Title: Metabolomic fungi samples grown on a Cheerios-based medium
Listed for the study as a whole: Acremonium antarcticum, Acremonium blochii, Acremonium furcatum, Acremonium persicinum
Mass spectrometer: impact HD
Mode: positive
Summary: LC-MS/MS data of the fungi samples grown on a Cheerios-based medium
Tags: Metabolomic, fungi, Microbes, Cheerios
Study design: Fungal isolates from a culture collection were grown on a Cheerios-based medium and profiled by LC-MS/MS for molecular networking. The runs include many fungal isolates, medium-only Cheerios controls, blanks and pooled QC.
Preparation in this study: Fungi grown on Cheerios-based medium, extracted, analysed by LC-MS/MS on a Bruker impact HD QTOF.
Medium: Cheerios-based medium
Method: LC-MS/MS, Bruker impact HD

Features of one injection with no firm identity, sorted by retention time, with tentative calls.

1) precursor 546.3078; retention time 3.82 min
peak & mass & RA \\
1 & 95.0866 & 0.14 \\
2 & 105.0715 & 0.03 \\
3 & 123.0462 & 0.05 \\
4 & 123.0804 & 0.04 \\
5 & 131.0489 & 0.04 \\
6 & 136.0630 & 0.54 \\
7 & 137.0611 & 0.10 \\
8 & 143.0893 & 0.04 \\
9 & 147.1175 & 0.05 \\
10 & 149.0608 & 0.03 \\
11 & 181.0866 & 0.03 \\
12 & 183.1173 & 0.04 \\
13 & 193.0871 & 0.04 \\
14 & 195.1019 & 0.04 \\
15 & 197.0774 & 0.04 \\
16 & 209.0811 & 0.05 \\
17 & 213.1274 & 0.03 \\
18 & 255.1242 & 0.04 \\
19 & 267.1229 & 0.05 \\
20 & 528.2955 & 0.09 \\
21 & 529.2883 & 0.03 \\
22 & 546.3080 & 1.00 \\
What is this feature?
Low-mass fragments fit 147.1175 C11H15+, 105.0715 C8H9+, 95.0866 C7H11+. No formula scored well. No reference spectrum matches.

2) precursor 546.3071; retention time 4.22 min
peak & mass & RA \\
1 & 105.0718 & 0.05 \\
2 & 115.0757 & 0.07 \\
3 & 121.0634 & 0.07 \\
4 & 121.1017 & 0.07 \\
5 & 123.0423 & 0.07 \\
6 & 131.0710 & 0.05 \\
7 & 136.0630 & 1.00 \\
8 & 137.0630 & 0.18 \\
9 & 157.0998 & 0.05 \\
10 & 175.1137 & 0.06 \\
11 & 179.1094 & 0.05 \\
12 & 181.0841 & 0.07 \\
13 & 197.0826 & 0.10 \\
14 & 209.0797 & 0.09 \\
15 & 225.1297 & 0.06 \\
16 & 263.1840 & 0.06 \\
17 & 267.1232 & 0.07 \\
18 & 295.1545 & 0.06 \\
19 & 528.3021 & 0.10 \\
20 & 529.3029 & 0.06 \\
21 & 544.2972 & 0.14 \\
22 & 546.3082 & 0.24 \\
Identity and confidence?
Low-mass fragments fit 121.1017 C9H13+, 105.0718 C8H9+. No formula scored well. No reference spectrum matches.

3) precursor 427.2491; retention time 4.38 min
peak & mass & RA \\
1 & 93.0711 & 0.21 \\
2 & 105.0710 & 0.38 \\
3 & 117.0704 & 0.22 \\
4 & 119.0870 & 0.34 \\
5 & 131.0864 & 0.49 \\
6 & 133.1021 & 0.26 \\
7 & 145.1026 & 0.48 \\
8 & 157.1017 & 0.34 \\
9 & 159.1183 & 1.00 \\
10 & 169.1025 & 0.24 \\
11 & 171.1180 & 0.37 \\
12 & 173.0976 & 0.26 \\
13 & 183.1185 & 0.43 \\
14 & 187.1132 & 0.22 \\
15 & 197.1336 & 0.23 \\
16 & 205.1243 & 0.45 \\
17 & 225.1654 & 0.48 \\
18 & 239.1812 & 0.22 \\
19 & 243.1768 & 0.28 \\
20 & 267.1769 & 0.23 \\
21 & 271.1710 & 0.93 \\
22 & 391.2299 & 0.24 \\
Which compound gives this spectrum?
Precursor loses 2 H2O to 391.2299. Tentative formulas, best first: C26H35O5+ 0.86; C21H35N2O7+ 0.08. If C26H35O5+: fragment formulas: 391.2299 C26H31O3+, 271.1710 C18H23O2+, 267.1769 C19H23O+, 243.1768 C17H23O+, 239.1812 C18H23+, 225.1654 C17H21+, 205.1243 C13H17O2+, 197.1336 C15H17+, 187.1132 C13H15O+, 183.1185 C14H15+, 173.0976 C12H13O+, 171.1180 C13H15+, 169.1025 C13H13+, 159.1183 C12H15+, 157.1017 C12H13+, 145.1026 C11H13+, 133.1021 C10H13+, 131.0864 C10H11+, 119.0870 C9H11+, 117.0704 C9H9+, 105.0710 C8H9+, 93.0711 C7H9+. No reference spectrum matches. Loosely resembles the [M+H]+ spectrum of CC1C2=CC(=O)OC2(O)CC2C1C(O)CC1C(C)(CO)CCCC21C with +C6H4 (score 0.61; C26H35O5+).

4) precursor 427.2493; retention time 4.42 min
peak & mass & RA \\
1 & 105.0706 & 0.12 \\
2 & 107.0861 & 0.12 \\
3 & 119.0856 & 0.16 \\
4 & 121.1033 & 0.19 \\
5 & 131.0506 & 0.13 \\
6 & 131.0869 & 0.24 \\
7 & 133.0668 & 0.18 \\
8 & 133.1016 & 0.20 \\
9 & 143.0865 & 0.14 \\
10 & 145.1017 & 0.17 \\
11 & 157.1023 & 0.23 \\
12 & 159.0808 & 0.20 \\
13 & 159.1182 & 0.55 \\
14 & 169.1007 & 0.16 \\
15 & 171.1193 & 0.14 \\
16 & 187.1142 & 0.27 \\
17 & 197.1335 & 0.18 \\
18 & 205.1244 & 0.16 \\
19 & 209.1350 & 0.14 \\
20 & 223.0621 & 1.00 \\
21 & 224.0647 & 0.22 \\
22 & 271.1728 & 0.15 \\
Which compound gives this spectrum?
Ion formula probably C26H35O5+.
Annotated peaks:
  105.0706 C8H9+
  107.0861 C8H11+
  119.0856 C9H11+
  121.1033 C9H13+
  131.0506 C9H7O+
  131.0869 C10H11+
  133.0668 C9H9O+
  133.1016 C10H13+
  143.0865 C11H11+
  145.1017 C11H13+
  157.1023 C12H13+
  159.0808 C11H11O+
  159.1182 C12H15+
  171.1193 C13H15+
  187.1142 C13H15O+
  197.1335 C15H17+
  205.1244 C13H17O2+
  209.1350 C16H17+
  223.0621 C11H11O5+
  271.1728 C18H23O2+

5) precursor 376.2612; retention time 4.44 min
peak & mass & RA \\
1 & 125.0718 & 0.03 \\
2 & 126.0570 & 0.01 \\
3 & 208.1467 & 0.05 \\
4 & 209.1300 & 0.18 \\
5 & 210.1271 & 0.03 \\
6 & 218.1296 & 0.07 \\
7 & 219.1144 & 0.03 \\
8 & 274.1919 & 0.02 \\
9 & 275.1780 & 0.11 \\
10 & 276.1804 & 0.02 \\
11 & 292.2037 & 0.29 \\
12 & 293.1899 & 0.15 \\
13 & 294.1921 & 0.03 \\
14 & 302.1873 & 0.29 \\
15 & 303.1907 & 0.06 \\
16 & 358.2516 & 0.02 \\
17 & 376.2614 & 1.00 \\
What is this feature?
[M+H]+ of C21H33N3O3, probably CC(C)(C)C(=O)Nc1cc(NC(=O)C(C)(C)C)cc(NC(=O)C(C)(C)C)c1.
Ranked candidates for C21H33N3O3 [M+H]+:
  CC(C)(C)C(=O)Nc1cc(NC(=O)C(C)(C)C)cc(NC(=O)C(C)(C)C)c1: 0.71
  none of these: 0.29
Annotated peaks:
  125.0718 C6H9N2O+
  126.0570 C6H8NO2+
  208.1467 C11H18N3O+
  209.1300 C11H17N2O2+
  210.1271 C12H18O3+•
  218.1296 C12H16N3O+
  219.1144 C12H15N2O2+
  274.1919 C16H24N3O+
  275.1780 C16H23N2O2+
  292.2037 C16H26N3O2+ (C5H8O lost)
  293.1899 C16H25N2O3+ (C5H9N lost)
  302.1873 C17H24N3O2+ (C4H10O lost)
  358.2516 C21H32N3O2+ (H2O lost)
  376.2614 C21H34N3O3+ precursor

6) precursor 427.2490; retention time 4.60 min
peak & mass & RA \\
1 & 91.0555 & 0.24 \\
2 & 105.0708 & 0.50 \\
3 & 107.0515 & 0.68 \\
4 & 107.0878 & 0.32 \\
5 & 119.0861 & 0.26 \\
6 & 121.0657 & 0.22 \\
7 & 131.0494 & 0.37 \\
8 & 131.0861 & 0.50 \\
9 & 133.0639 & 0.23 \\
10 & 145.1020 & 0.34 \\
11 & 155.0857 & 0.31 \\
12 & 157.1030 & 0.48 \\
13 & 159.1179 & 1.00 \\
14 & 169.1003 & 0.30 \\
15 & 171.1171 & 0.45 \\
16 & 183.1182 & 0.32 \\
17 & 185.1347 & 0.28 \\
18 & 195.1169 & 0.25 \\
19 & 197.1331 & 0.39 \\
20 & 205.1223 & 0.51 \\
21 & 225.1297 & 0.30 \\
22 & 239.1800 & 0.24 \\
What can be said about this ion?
The ion is C26H35O5+. This scan alone may not settle the call.
Annotated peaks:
  91.0555 C7H7+
  105.0708 C8H9+
  119.0861 C9H11+
  121.0657 C8H9O+
  131.0494 C9H7O+
  131.0861 C10H11+
  145.1020 C11H13+
  155.0857 C12H11+
  157.1030 C12H13+
  159.1179 C12H15+
  171.1171 C13H15+
  183.1182 C14H15+
  185.1347 C14H17+
  195.1169 C15H15+
  197.1331 C15H17+
  205.1223 C13H17O2+
  225.1297 C16H17O+
  239.1800 C18H23+

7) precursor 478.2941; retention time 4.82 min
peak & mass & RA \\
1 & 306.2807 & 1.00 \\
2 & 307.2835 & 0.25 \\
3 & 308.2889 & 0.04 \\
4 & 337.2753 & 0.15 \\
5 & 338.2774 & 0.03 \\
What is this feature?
[M+H]+ of C23H44NO7P; a weak lead is GP-NAE 18:2, CCCCCC=CCC=CCCCCCCCC(=O)NCCOP(=O)(O)OCC(O)CO or something close to it. Likely class: Glycerophospholipids.
Ranked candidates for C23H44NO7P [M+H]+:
  GP-NAE 18:2, CCCCCC=CCC=CCCCCCCCC(=O)NCCOP(=O)(O)OCC(O)CO: 0.55
  none of these: 0.45
Annotated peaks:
  306.2807 C20H36NO+
  337.2753 C21H37O3+

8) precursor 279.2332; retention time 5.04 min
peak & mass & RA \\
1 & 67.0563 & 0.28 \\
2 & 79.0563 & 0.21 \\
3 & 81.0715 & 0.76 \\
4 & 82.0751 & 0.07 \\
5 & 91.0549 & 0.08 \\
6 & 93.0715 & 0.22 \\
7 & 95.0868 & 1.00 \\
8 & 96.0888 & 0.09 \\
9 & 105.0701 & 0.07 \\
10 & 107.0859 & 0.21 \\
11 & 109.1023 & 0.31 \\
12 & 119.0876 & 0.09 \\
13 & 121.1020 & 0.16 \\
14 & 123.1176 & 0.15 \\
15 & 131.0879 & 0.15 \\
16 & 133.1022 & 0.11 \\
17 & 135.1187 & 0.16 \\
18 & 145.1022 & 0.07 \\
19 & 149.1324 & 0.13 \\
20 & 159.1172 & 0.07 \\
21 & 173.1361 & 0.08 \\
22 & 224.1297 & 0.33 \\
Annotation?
Probably FA 18:3, C18H30O2, as [M+H]+.
Annotated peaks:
  81.0715 C6H9+
  91.0549 C7H7+
  93.0715 C7H9+
  95.0868 C7H11+
  105.0701 C8H9+
  107.0859 C8H11+
  109.1023 C8H13+
  119.0876 C9H11+
  121.1020 C9H13+
  123.1176 C9H15+
  133.1022 C10H13+
  135.1187 C10H15+
  145.1022 C11H13+
  149.1324 C11H17+

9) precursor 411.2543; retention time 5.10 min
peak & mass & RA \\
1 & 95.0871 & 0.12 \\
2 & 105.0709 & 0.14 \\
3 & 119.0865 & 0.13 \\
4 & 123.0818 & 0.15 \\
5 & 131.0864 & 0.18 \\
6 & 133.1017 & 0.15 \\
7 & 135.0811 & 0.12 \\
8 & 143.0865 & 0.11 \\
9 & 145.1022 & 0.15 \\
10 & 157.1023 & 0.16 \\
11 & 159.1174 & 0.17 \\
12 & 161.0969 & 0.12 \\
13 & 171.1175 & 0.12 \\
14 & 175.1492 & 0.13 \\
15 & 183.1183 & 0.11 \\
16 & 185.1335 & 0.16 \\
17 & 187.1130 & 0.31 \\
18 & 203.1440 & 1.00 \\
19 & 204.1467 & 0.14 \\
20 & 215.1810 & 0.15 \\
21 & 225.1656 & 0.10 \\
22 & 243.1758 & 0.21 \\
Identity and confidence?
Tentative formulas, best first: C26H35O4+ 0.70. Top candidate: [M+H]+ of C26H34O4. If C26H35O4+: peaks explained: 243.1758 C17H23O+, 225.1656 C17H21+, 215.1810 C16H23+, 203.1440 C14H19O+, 187.1130 C13H15O+, 185.1335 C14H17+, 183.1183 C14H15+, 175.1492 C13H19+, 171.1175 C13H15+, 161.0969 C11H13O+, 159.1174 C12H15+, 157.1023 C12H13+, 145.1022 C11H13+, 143.0865 C11H11+, 135.0811 C9H11O+, 133.1017 C10H13+, 131.0864 C10H11+, 123.0818 C8H11O+, 119.0865 C9H11+, 105.0709 C8H9+, 95.0871 C7H11+. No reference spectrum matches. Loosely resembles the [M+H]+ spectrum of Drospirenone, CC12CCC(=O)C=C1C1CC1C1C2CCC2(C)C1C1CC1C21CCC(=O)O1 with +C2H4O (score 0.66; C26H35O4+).

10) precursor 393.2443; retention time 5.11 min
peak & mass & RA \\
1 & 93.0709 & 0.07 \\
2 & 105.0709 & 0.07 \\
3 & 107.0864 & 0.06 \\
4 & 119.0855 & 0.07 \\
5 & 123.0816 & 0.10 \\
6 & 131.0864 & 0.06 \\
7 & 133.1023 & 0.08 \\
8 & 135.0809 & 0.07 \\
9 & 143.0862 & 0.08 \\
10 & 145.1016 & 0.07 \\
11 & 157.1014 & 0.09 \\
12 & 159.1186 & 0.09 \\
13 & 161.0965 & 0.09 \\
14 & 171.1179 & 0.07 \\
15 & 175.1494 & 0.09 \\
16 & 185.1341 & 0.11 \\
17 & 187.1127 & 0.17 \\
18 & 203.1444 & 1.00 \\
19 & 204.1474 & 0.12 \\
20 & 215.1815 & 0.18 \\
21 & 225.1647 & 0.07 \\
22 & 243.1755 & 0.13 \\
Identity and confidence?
Tentative formulas, best first: C26H33O3+ 0.70; C19H38O6P+ 0.29. If C26H33O3+: peaks explained: 243.1755 C17H23O+, 225.1647 C17H21+, 215.1815 C16H23+, 203.1444 C14H19O+, 187.1127 C13H15O+, 185.1341 C14H17+, 175.1494 C13H19+, 171.1179 C13H15+, 161.0965 C11H13O+, 159.1186 C12H15+, 157.1014 C12H13+, 145.1016 C11H13+, 143.0862 C11H11+, 135.0809 C9H11O+, 133.1023 C10H13+, 131.0864 C10H11+, 123.0816 C8H11O+, 119.0855 C9H11+, 107.0864 C8H11+, 105.0709 C8H9+, 93.0709 C7H9+. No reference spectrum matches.

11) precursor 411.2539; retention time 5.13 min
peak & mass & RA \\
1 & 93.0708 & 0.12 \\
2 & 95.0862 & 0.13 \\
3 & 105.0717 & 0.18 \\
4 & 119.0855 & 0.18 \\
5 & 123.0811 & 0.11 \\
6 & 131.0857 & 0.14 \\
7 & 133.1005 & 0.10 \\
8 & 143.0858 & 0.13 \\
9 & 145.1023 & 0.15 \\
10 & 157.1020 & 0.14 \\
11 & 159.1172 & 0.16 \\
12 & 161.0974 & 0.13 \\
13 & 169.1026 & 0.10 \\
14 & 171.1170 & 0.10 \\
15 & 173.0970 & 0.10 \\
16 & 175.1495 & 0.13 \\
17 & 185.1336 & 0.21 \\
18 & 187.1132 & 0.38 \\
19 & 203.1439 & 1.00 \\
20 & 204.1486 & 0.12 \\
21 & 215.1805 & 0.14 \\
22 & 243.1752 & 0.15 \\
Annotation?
Tentative formulas, best first: C26H35O4+ 0.67. Top candidate: [M+H]+ of C26H34O4. If C26H35O4+: assigned ions: 243.1752 C17H23O+, 215.1805 C16H23+, 203.1439 C14H19O+, 187.1132 C13H15O+, 185.1336 C14H17+, 175.1495 C13H19+, 173.0970 C12H13O+, 171.1170 C13H15+, 169.1026 C13H13+, 161.0974 C11H13O+, 159.1172 C12H15+, 157.1020 C12H13+, 145.1023 C11H13+, 143.0858 C11H11+, 131.0857 C10H11+, 123.0811 C8H11O+, 119.0855 C9H11+, 105.0717 C8H9+, 95.0862 C7H11+, 93.0708 C7H9+. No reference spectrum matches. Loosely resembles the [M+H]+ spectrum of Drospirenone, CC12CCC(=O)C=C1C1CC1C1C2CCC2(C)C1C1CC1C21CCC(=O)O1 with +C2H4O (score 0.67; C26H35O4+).

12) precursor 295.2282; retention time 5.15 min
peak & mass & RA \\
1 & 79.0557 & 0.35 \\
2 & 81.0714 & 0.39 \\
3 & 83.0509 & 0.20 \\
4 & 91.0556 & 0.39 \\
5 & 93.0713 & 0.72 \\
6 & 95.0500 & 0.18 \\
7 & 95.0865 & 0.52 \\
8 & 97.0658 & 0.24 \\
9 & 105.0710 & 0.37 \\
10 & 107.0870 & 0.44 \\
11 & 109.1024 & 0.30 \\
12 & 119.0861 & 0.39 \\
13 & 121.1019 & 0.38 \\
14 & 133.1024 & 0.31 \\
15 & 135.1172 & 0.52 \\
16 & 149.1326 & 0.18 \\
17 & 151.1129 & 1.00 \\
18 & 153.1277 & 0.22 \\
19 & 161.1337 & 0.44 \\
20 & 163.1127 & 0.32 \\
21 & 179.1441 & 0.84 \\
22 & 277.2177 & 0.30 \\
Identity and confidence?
C18H31O3+; most likely C18H30O3 as [M+H]+. No structure assigned.
Annotated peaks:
  79.0557 C6H7+
  81.0714 C6H9+
  83.0509 C5H7O+
  91.0556 C7H7+
  93.0713 C7H9+
  95.0500 C6H7O+
  95.0865 C7H11+
  97.0658 C6H9O+
  105.0710 C8H9+
  107.0870 C8H11+
  109.1024 C8H13+
  119.0861 C9H11+
  121.1019 C9H13+
  133.1024 C10H13+
  135.1172 C10H15+
  149.1326 C11H17+
  151.1129 C10H15O+
  153.1277 C10H17O+
  161.1337 C12H17+
  163.1127 C11H15O+
  179.1441 C12H19O+
  277.2177 C18H29O2+ (H2O lost)

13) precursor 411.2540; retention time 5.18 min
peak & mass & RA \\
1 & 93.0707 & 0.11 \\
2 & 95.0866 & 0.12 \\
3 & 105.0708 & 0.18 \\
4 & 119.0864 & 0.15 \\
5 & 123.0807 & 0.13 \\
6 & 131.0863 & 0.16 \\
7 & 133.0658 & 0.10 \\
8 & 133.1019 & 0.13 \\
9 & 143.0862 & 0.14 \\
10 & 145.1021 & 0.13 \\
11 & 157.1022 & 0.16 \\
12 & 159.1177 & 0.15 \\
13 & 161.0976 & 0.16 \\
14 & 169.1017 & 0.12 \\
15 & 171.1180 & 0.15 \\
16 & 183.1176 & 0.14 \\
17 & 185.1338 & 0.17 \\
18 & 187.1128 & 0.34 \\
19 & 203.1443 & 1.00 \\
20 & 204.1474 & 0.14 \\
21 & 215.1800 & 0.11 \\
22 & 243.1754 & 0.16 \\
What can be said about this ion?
Tentative formulas, best first: C26H35O4+ 0.66; C19H40O7P+ 0.10. Top candidate: [M+H]+ of C26H34O4. If C26H35O4+: peaks explained: 243.1754 C17H23O+, 215.1800 C16H23+, 203.1443 C14H19O+, 187.1128 C13H15O+, 185.1338 C14H17+, 183.1176 C14H15+, 171.1180 C13H15+, 169.1017 C13H13+, 161.0976 C11H13O+, 159.1177 C12H15+, 157.1022 C12H13+, 145.1021 C11H13+, 143.0862 C11H11+, 133.1019 C10H13+, 133.0658 C9H9O+, 131.0863 C10H11+, 123.0807 C8H11O+, 119.0864 C9H11+, 105.0708 C8H9+, 95.0866 C7H11+, 93.0707 C7H9+. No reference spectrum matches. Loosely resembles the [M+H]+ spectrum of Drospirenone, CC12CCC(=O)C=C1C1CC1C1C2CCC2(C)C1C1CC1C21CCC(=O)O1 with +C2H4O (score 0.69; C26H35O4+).

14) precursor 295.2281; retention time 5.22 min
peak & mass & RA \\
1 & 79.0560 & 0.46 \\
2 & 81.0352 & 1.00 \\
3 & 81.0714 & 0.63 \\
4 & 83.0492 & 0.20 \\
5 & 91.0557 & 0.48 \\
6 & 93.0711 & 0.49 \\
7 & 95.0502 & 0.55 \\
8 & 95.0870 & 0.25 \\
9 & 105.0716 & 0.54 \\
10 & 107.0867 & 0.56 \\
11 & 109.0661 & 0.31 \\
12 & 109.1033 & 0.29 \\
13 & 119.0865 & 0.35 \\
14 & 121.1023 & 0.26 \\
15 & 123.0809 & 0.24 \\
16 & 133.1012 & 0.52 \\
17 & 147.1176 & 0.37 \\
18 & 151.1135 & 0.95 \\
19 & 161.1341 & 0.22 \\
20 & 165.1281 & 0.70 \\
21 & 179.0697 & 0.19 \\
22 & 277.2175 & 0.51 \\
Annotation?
A weak lead: FA 18:3;O, C18H30O3, [M+H]+.
Annotated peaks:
  79.0560 C6H7+
  81.0352 C5H5O+
  81.0714 C6H9+
  83.0492 C5H7O+
  91.0557 C7H7+
  93.0711 C7H9+
  95.0502 C6H7O+
  95.0870 C7H11+
  105.0716 C8H9+
  107.0867 C8H11+
  109.0661 C7H9O+
  119.0865 C9H11+
  121.1023 C9H13+
  123.0809 C8H11O+
  133.1012 C10H13+
  147.1176 C11H15+
  151.1135 C10H15O+
  161.1341 C12H17+
  165.1281 C11H17O+
  277.2175 C18H29O2+ (H2O lost)

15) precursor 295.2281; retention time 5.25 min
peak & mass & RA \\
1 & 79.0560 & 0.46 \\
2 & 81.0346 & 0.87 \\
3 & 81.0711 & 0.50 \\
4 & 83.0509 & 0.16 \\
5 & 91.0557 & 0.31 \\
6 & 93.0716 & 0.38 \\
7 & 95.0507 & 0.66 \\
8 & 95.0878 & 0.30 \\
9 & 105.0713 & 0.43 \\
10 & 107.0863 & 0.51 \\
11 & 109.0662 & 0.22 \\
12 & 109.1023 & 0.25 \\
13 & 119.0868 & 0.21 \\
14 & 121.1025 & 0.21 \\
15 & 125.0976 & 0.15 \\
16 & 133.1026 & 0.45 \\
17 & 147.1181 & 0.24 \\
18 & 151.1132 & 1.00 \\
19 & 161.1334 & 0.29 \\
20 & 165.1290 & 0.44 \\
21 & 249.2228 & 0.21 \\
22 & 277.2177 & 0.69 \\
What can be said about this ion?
A weak lead: FA 18:3;O, C18H30O3, [M+H]+.
Annotated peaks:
  79.0560 C6H7+
  81.0346 C5H5O+
  81.0711 C6H9+
  83.0509 C5H7O+
  91.0557 C7H7+
  93.0716 C7H9+
  95.0507 C6H7O+
  105.0713 C8H9+
  107.0863 C8H11+
  109.0662 C7H9O+
  109.1023 C8H13+
  119.0868 C9H11+
  121.1025 C9H13+
  125.0976 C8H13O+
  133.1026 C10H13+
  147.1181 C11H15+
  151.1132 C10H15O+
  161.1334 C12H17+
  165.1290 C11H17O+
  249.2228 C17H29O+ (CH2O2 lost)
  277.2177 C18H29O2+ (H2O lost)

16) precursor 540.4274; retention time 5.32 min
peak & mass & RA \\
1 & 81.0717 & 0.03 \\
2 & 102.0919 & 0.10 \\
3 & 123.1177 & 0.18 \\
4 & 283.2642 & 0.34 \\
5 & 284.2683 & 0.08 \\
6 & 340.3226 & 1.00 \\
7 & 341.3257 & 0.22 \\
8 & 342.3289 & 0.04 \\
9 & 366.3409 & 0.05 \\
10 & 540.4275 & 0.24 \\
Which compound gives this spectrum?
C31H58NO6+; most likely C31H57NO6 as [M+H]+. No structure assigned.
Ranked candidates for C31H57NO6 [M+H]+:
  CCCCCCCCCCCCCCCC(=O)OCCN1C(C)(C)CC(OC(=O)CCC(=O)O)CC1(C)C (in silico): 0.23
  none of these: 0.77
Annotated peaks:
  102.0919 C5H12NO+
  123.1177 C9H15+
  283.2642 C18H35O2+
  340.3226 C21H42NO2+
  366.3409 C23H44NO2+
  540.4275 C31H58NO6+ precursor

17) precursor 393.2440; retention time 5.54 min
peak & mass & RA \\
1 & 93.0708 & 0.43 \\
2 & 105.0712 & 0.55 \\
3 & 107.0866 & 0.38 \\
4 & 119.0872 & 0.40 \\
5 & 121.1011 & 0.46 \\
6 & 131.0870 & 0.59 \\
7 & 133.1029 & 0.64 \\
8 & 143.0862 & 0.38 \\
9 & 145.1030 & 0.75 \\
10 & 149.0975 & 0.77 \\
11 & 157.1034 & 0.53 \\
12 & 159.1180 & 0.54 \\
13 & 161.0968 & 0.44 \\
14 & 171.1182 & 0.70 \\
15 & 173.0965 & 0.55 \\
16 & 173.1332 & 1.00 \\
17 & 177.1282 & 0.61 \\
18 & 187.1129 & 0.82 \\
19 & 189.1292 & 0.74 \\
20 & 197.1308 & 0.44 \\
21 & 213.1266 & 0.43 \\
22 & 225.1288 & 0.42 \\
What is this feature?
Ion formula probably C26H33O3+. May be an in-source fragment.
Annotated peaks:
  93.0708 C7H9+
  105.0712 C8H9+
  107.0866 C8H11+
  119.0872 C9H11+
  121.1011 C9H13+
  131.0870 C10H11+
  133.1029 C10H13+
  143.0862 C11H11+
  145.1030 C11H13+
  149.0975 C10H13O+
  157.1034 C12H13+
  159.1180 C12H15+
  161.0968 C11H13O+
  171.1182 C13H15+
  173.0965 C12H13O+
  173.1332 C13H17+
  177.1282 C12H17O+
  187.1129 C13H15O+
  189.1292 C13H17O+
  225.1288 C16H17O+

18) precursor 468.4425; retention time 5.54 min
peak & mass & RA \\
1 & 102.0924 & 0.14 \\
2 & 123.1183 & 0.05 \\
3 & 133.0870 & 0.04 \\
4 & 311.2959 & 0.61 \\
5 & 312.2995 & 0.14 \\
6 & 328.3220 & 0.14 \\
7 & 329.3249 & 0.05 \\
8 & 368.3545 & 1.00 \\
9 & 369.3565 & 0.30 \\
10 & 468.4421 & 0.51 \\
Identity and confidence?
[M+H]+ of C29H57NO3; a weak lead is CCCCCCCCCCCCCCCCCC(=O)OCCN1C(C)(C)CC(O)CC1(C)C or something close to it.
Ranked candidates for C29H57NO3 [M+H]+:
  CCCCCCCCCCCCCCCCCC(=O)OCCN1C(C)(C)CC(O)CC1(C)C: 0.62
  none of these: 0.38
Annotated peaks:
  102.0924 C5H12NO+
  123.1183 C9H15+
  311.2959 C20H39O2+
  328.3220 C20H42NO2+
  368.3545 C23H46NO2+
  468.4421 C29H58NO3+ precursor

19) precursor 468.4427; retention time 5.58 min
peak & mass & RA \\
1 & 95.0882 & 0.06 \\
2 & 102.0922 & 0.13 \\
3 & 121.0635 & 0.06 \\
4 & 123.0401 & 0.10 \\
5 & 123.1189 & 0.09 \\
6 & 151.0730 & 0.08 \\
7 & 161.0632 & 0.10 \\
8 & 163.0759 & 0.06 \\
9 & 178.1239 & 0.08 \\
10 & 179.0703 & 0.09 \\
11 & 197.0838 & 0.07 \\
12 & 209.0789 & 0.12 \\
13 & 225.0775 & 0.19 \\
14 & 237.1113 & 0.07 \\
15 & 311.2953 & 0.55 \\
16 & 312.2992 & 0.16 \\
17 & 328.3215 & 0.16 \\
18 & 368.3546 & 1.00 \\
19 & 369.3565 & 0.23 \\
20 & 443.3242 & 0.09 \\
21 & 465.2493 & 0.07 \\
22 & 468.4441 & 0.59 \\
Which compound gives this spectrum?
Ion formula probably C29H58NO3+.
Ranked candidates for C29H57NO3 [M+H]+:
  CCCCCCCCCCCCCCCCCC(=O)OCCN1C(C)(C)CC(O)CC1(C)C: 0.23
  CCCCCCCCCCCCCCCCCCOC(=O)CN1C(C)(C)CC(O)CC1(C)C: 0.03
  none of these: 0.74
Annotated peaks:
  102.0922 C5H12NO+
  123.1189 C9H15+
  178.1239 C11H16NO+
  311.2953 C20H39O2+
  328.3215 C20H42NO2+
  368.3546 C23H46NO2+
  468.4441 C29H58NO3+ precursor

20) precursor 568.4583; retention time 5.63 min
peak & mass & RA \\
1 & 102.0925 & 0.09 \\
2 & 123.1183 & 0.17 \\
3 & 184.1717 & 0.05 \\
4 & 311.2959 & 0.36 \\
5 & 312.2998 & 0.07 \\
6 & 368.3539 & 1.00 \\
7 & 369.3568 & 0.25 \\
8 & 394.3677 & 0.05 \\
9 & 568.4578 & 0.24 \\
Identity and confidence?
C33H62NO6+; most likely C33H61NO6 as [M+H]+. No structure assigned.
Ranked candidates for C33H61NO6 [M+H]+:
  CCCCCCCCCCCCCCCCCC(=O)OCCN1C(C)(C)CC(OC(=O)CCC(=O)O)CC1(C)C (in silico): 0.21
  none of these: 0.79
Annotated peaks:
  102.0925 C5H12NO+
  123.1183 C9H15+
  184.1717 C11H22NO+
  311.2959 C20H39O2+
  368.3539 C23H46NO2+
  568.4578 C33H62NO6+ precursor

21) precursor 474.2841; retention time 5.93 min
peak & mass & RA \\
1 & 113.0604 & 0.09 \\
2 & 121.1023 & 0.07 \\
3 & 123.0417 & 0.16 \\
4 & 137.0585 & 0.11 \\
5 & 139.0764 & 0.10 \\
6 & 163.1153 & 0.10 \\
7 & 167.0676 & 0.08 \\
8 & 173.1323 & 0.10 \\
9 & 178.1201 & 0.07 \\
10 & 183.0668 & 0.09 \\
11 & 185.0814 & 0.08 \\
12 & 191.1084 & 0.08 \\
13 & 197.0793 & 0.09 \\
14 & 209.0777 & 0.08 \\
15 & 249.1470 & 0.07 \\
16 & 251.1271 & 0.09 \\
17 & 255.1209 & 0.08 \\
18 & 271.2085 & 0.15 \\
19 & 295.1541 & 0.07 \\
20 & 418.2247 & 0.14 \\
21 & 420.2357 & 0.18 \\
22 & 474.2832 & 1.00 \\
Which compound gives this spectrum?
Precursor loses C4H8 to 418.2247. Low-mass fragments fit 121.1023 C9H13+. No formula scored well. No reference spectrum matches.

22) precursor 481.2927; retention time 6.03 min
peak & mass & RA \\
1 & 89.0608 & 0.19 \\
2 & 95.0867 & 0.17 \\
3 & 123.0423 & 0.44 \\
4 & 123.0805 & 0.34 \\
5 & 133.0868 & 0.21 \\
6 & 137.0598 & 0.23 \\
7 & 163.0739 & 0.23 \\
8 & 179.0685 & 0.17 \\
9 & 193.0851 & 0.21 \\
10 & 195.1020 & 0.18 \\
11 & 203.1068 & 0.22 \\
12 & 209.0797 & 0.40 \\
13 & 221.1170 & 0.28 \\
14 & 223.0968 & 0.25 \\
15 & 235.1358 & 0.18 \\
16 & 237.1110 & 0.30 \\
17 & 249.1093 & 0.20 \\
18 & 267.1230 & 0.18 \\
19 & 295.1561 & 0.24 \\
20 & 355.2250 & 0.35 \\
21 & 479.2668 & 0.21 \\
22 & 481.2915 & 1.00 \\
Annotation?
Low-mass fragments fit 95.0867 C7H11+, 89.0608 C4H9O2+. No formula scored well. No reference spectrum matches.
